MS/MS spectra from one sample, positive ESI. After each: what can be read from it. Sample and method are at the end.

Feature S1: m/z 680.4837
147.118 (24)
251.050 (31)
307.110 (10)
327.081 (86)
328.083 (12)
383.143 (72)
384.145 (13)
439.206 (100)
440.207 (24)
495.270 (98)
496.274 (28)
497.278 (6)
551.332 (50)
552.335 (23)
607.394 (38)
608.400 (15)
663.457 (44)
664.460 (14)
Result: Likely Tris(2,4-di-tert-butylphenyl)phosphate, CC(C)(C)c1ccc(OP(=O)(Oc2ccc(C(C)(C)C)cc2C(C)(C)C)Oc2ccc(C(C)(C)C)cc2C(C)(C)C)c(C(C)(C)C)c1 (C42H63O4P, [M+NH4]+). Class: Organic phosphoric acids and derivatives. Estimated probability 0.71. It comes off at 7.0 min.
Fragment ions: 663.457 C42H64O4P+ (NH3 lost); 607.394 C38H56O4P+ (C4H11N lost); 551.332 C34H48O4P+; 495.270 C30H40O4P+; 439.206 C26H32O4P+; 383.143 C22H24O4P+; 147.118 C11H15+
Structure candidates for C42H63O4P [M+NH4]+, most likely first: 0.71 Tris(2,4-di-tert-butylphenyl)phosphate, CC(C)(C)c1ccc(OP(=O)(Oc2ccc(C(C)(C)C)cc2C(C)(C)C)Oc2ccc(C(C)(C)C)cc2C(C)(C)C)c(C(C)(C)C)c1; 0.29 none of these

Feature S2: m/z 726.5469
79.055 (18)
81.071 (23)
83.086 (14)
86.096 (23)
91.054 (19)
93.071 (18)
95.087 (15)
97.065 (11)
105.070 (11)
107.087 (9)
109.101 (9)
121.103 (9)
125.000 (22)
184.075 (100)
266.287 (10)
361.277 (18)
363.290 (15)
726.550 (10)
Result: Ion formula probably C41H77NO7P+. This scan alone may not settle the call. Estimated probability 0.66. It comes off at 6.6 min.
Fragment ions: 726.550 C41H77NO7P+ precursor; 363.290 C23H39O3+; 361.277 C23H37O3+; 266.287 C18H36N+; 121.103 C9H13+; 109.101 C8H13+; 107.087 C8H11+; 105.070 C8H9+; 97.065 C6H9O+; 95.087 C7H11+; 93.071 C7H9+; 91.054 C7H7+; 86.096 C5H12N+; 83.086 C6H11+; 81.071 C6H9+; 79.055 C6H7+

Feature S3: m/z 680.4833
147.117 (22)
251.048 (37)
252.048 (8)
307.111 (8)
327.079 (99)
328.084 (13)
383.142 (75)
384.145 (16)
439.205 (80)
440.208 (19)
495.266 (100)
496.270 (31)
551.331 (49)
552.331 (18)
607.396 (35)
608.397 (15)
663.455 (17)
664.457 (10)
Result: Likely Tris(2,4-di-tert-butylphenyl)phosphate, CC(C)(C)c1ccc(OP(=O)(Oc2ccc(C(C)(C)C)cc2C(C)(C)C)Oc2ccc(C(C)(C)C)cc2C(C)(C)C)c(C(C)(C)C)c1 (C42H63O4P, [M+NH4]+). Class: Organic phosphoric acids and derivatives. Estimated probability 0.71. It comes off at 7.0 min.
Fragment ions: 664.457 C41H63NO4P+ (CH4 lost); 663.455 C42H64O4P+ (NH3 lost); 607.396 C38H56O4P+ (C4H11N lost); 552.331 C33H47NO4P+; 551.331 C34H48O4P+; 495.266 C30H40O4P+; 439.205 C26H32O4P+; 383.142 C22H24O4P+; 147.117 C11H15+
Structure candidates for C42H63O4P [M+NH4]+, most likely first: 0.71 Tris(2,4-di-tert-butylphenyl)phosphate, CC(C)(C)c1ccc(OP(=O)(Oc2ccc(C(C)(C)C)cc2C(C)(C)C)Oc2ccc(C(C)(C)C)cc2C(C)(C)C)c(C(C)(C)C)c1; 0.29 none of these

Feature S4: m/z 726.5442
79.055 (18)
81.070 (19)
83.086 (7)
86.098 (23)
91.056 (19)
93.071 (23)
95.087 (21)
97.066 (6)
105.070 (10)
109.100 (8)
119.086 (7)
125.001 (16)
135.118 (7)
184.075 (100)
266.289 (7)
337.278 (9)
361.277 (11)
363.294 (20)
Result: Ion formula probably C41H77NO7P+. Estimated probability 0.75. It comes off at 6.6 min.
Fragment ions: 361.277 C23H37O3+; 135.118 C10H15+; 119.086 C9H11+; 109.100 C8H13+; 105.070 C8H9+; 97.066 C6H9O+; 95.087 C7H11+; 93.071 C7H9+; 91.056 C7H7+; 86.098 C5H12N+; 83.086 C6H11+; 81.070 C6H9+; 79.055 C6H7+

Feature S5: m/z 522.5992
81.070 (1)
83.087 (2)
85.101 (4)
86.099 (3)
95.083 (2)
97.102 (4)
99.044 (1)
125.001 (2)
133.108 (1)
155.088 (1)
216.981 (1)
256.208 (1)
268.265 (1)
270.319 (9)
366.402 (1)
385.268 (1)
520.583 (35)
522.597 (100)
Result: Ion formula probably C36H76N+. It comes off at 6.6 min.

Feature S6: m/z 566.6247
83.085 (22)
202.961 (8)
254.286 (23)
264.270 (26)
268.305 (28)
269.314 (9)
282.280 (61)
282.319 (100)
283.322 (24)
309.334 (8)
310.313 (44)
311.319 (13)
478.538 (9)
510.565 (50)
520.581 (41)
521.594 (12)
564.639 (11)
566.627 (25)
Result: Ion formula probably C38H80NO+. Estimated probability 0.57. It comes off at 6.8 min.
Fragment ions: 566.627 C38H80NO+ precursor; 520.581 C36H74N+ (C2H6O lost); 510.565 C34H72NO+ (C4H8 lost); 478.538 C33H68N+ (C5H12O lost); 282.319 C19H40N+; 254.286 C17H36N+; 83.085 C6H11+

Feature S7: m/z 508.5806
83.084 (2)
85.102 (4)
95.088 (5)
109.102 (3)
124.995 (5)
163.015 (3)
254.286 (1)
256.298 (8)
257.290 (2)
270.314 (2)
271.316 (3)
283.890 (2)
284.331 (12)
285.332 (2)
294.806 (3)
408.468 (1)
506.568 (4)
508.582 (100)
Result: Ion formula probably C35H74N+. Estimated probability 0.70. It comes off at 6.3 min.
Fragment ions: 508.582 C35H74N+ precursor; 284.331 C19H42N+; 270.314 C18H40N+; 256.298 C17H38N+; 254.286 C17H36N+; 85.102 C6H13+; 83.084 C6H11+
Structure candidates, most likely first: 0.16 N-hexadecyl-N-methyloctadecan-1-amine, CCCCCCCCCCCCCCCCCCN(C)CCCCCCCCCCCCCCCC as [M+H]+; 0.14 heptadecyl-hexadecyl-dimethylazanium, CCCCCCCCCCCCCCCCC[N+](C)(C)CCCCCCCCCCCCCCCC as [M]+; 0.04 CCCCCCCCCCCCCC(C)(C)N(CCC)C(C)(C)CCCCCCCCCCCCC as [M+H]+; 0.66 none of these

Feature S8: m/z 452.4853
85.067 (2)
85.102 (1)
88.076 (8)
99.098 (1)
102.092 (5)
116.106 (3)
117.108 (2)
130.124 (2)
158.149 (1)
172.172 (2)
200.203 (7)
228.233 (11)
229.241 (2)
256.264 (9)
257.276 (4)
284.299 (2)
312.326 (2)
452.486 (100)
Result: Ion formula probably C30H62NO+. Estimated probability 0.58. It comes off at 6.5 min.
Fragment ions: 452.486 C30H62NO+ precursor; 312.326 C20H42NO+; 284.299 C18H38NO+; 256.264 C16H34NO+; 228.233 C14H30NO+; 200.203 C12H26NO+; 172.172 C10H22NO+; 130.124 C7H16NO+; 116.106 C6H14NO+; 102.092 C5H12NO+; 88.076 C4H10NO+; 85.102 C6H13+; 85.067 C5H9O+
Structure candidates for C30H61NO [M+H]+, most likely first: 0.31 N-tetradecylhexadecanamide, CCCCCCCCCCCCCCCC(=O)NCCCCCCCCCCCCCC; 0.10 N-hexadecyltetradecanamide, CCCCCCCCCCCCCCCCNC(=O)CCCCCCCCCCCCC; 0.09 N-octadecyldodecanamide, CCCCCCCCCCCCCCCCCCNC(=O)CCCCCCCCCCC; 0.06 N-dodecyloctadecanamide, CCCCCCCCCCCCCCCCCC(=O)NCCCCCCCCCCCC; 0.44 none of these

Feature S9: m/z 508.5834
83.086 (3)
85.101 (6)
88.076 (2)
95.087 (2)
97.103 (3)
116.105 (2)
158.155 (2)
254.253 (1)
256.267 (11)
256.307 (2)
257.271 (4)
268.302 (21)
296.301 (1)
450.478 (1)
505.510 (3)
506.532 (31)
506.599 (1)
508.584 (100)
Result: Small ions: 97.103 C7H13+, 95.087 C7H11+, 88.076 C4H10NO+, 85.101 C6H13+, 83.086 C6H11+. It comes off at 7.0 min.

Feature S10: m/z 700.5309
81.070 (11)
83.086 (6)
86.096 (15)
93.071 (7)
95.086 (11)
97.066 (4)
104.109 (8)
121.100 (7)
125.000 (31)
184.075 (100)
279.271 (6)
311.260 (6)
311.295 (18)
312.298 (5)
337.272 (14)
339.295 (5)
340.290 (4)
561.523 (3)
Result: Composition C39H75NO7P+; not identified further. Class: Glycerophospholipids. This scan alone may not settle the call. Estimated probability 0.95. It comes off at 6.8 min.
Fragment ions: 337.272 C21H37O3+; 311.295 C20H39O2+; 311.260 C19H35O3+; 279.271 C19H35O+; 121.100 C9H13+; 104.109 C5H14NO+; 97.066 C6H9O+; 95.086 C7H11+; 93.071 C7H9+; 86.096 C5H12N+; 83.086 C6H11+; 81.070 C6H9+

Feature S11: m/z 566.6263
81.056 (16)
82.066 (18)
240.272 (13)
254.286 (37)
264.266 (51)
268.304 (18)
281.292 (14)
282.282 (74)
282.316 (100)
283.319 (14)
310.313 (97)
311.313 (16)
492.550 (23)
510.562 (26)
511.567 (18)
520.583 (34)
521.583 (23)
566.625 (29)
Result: Ion formula probably C38H80NO+. It comes off at 6.7 min.

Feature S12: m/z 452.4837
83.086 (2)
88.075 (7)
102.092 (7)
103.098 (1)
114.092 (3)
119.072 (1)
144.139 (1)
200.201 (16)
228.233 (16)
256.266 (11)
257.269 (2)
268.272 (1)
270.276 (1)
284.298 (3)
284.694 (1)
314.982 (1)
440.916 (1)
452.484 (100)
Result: C30H62NO+; most likely C30H61NO as [M+H]+. No structure assigned. Estimated probability 0.75. It comes off at 6.5 min.
Fragment ions: 284.298 C18H38NO+; 256.266 C16H34NO+; 228.233 C14H30NO+; 200.201 C12H26NO+; 144.139 C8H18NO+; 114.092 C6H12NO+; 102.092 C5H12NO+; 88.075 C4H10NO+; 83.086 C6H11+
Structure candidates for C30H61NO [M+H]+, most likely first: 0.21 N-hexadecyltetradecanamide, CCCCCCCCCCCCCCCCNC(=O)CCCCCCCCCCCCC; 0.17 N-octadecyldodecanamide, CCCCCCCCCCCCCCCCCCNC(=O)CCCCCCCCCCC; 0.14 N-tetradecylhexadecanamide, CCCCCCCCCCCCCCCC(=O)NCCCCCCCCCCCCCC; 0.06 N-dodecyloctadecanamide, CCCCCCCCCCCCCCCCCC(=O)NCCCCCCCCCCCC; 0.42 none of these

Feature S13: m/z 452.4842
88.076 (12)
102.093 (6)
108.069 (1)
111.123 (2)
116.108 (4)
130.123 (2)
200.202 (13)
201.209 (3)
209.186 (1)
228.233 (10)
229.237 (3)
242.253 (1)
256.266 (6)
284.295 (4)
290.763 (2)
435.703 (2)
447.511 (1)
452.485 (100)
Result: Ion formula probably C30H62NO+. Estimated probability 0.65. It comes off at 6.5 min.
Fragment ions: 452.485 C30H62NO+ precursor; 284.295 C18H38NO+; 256.266 C16H34NO+; 228.233 C14H30NO+; 200.202 C12H26NO+; 130.123 C7H16NO+; 116.108 C6H14NO+; 102.093 C5H12NO+; 88.076 C4H10NO+
Structure candidates for C30H61NO [M+H]+, most likely first: 0.30 N-octadecyldodecanamide, CCCCCCCCCCCCCCCCCCNC(=O)CCCCCCCCCCC; 0.09 N-tetradecylhexadecanamide, CCCCCCCCCCCCCCCC(=O)NCCCCCCCCCCCCCC; 0.08 N-hexadecyltetradecanamide, CCCCCCCCCCCCCCCCNC(=O)CCCCCCCCCCCCC; 0.04 N-dodecyloctadecanamide, CCCCCCCCCCCCCCCCCC(=O)NCCCCCCCCCCCC; 0.49 none of these

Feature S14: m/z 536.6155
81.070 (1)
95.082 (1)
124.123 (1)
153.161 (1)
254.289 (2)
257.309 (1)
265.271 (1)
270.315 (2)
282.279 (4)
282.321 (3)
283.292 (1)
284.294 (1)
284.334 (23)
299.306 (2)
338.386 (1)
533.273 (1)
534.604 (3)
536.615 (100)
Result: Ion formula probably C37H78N+. Estimated probability 0.57. It comes off at 6.8 min.
Fragment ions: 536.615 C37H78N+ precursor; 284.334 C19H42N+; 270.315 C18H40N+
Structure candidates for C37H77N [M+H]+, most likely first: 0.38 N-methyl-N-octadecyloctadecan-1-amine, CCCCCCCCCCCCCCCCCCN(C)CCCCCCCCCCCCCCCCCC; 0.62 none of these

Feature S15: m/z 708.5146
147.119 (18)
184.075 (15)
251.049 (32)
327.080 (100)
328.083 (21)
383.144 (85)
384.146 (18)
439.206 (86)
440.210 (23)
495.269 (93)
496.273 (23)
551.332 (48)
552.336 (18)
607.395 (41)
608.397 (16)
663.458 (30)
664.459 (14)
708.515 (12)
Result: Mass differences fit C2H7N to 663.458. Formula candidates: C37H75NO9P+, score 0.26. It comes off at 7.0 min.

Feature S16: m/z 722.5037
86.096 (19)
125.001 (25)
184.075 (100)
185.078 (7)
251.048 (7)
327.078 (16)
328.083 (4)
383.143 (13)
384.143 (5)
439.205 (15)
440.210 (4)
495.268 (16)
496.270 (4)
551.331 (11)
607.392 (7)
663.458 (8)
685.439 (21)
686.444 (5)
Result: Likely the lipid PC 29:1;O2 (C37H72NO10P, [M+H]+). Estimated probability 0.84. It comes off at 7.1 min.
Fragment ions: 663.458 C35H68O9P+ (C2H5NO lost); 607.392 C31H60O9P+; 551.331 C27H52O9P+; 495.268 C23H44O9P+; 86.096 C5H12N+

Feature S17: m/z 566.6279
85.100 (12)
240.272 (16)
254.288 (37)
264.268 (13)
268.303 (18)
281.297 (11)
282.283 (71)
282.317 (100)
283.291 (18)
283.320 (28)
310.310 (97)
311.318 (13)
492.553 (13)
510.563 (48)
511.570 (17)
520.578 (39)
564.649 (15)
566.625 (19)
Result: Ion formula probably C38H80NO+. It comes off at 6.8 min.

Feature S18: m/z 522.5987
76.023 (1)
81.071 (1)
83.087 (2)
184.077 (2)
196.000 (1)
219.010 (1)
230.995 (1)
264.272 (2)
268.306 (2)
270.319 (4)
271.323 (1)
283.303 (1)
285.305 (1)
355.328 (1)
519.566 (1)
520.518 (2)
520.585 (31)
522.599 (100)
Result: Ion formula probably C36H76N+. It comes off at 6.6 min.

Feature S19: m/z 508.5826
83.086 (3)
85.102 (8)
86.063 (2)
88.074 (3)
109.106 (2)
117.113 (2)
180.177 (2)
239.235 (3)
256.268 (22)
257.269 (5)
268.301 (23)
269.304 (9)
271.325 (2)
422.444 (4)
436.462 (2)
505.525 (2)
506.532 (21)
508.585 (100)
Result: Small ions: 117.113 C4H13N4+, 85.102 C6H13+, 83.086 C6H11+. It comes off at 7.0 min.

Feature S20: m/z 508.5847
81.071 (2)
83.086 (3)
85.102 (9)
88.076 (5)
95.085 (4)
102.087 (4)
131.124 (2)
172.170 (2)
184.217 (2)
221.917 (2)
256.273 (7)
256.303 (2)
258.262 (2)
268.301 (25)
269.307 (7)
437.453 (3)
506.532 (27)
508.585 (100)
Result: Small ions: 88.076 C4H10NO+, 85.102 C6H13+, 83.086 C6H11+, 81.071 C6H9+. It comes off at 7.0 min.

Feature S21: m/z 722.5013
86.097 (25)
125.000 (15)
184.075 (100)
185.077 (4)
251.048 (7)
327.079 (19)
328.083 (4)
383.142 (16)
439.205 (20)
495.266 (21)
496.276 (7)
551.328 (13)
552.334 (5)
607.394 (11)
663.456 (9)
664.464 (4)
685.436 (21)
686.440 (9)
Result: Likely the lipid PC 29:1;O2 (C37H72NO10P, [M+H]+). Estimated probability 0.85. It comes off at 7.0 min.
Fragment ions: 664.464 C34H67NO9P+ (C3H6O lost); 663.456 C35H68O9P+ (C2H5NO lost); 607.394 C31H60O9P+; 86.097 C5H12N+

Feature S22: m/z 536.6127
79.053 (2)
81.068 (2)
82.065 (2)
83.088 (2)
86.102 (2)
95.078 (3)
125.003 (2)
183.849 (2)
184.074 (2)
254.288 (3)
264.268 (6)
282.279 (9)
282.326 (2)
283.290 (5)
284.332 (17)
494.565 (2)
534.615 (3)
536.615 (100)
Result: Ion formula probably C37H78N+. It comes off at 6.8 min.

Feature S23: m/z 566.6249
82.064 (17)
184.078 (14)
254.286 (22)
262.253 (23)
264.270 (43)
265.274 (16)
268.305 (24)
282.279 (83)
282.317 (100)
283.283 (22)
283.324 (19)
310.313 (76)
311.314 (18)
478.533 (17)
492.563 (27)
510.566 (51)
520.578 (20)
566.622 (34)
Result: Ion formula probably C38H80NO+. This scan alone may not settle the call. It comes off at 6.7 min.

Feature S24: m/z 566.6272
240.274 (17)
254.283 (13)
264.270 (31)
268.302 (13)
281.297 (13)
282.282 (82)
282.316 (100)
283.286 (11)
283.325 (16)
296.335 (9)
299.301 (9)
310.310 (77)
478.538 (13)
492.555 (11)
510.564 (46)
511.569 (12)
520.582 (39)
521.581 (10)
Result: Ion formula probably C38H80NO+. This scan alone may not settle the call. Estimated probability 0.86. It comes off at 6.7 min.
Fragment ions: 520.582 C36H74N+ (C2H6O lost); 510.564 C34H72NO+ (C4H8 lost); 492.555 C34H70N+ (C4H10O lost); 478.538 C33H68N+ (C5H12O lost); 296.335 C20H42N+; 282.316 C19H40N+; 268.302 C18H38N+; 254.283 C17H36N+

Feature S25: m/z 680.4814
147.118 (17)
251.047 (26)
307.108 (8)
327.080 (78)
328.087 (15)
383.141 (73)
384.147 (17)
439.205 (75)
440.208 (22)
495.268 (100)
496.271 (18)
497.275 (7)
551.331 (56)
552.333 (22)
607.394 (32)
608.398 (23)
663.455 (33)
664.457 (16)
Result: Likely Tris(2,4-di-tert-butylphenyl)phosphate, CC(C)(C)c1ccc(OP(=O)(Oc2ccc(C(C)(C)C)cc2C(C)(C)C)Oc2ccc(C(C)(C)C)cc2C(C)(C)C)c(C(C)(C)C)c1 (C42H63O4P, [M+NH4]+). Estimated probability 0.71. It comes off at 7.0 min.
Fragment ions: 663.455 C42H64O4P+ (NH3 lost); 607.394 C38H56O4P+ (C4H11N lost); 551.331 C34H48O4P+; 495.268 C30H40O4P+; 439.205 C26H32O4P+; 383.141 C22H24O4P+; 307.108 C16H20O4P+; 147.118 C11H15+
Structure candidates for C42H63O4P [M+NH4]+, most likely first: 0.71 Tris(2,4-di-tert-butylphenyl)phosphate, CC(C)(C)c1ccc(OP(=O)(Oc2ccc(C(C)(C)C)cc2C(C)(C)C)Oc2ccc(C(C)(C)C)cc2C(C)(C)C)c(C(C)(C)C)c1; 0.29 none of these

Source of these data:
Mass spectrometer: maXis
Sample metadata: run type: pooled QC
Title: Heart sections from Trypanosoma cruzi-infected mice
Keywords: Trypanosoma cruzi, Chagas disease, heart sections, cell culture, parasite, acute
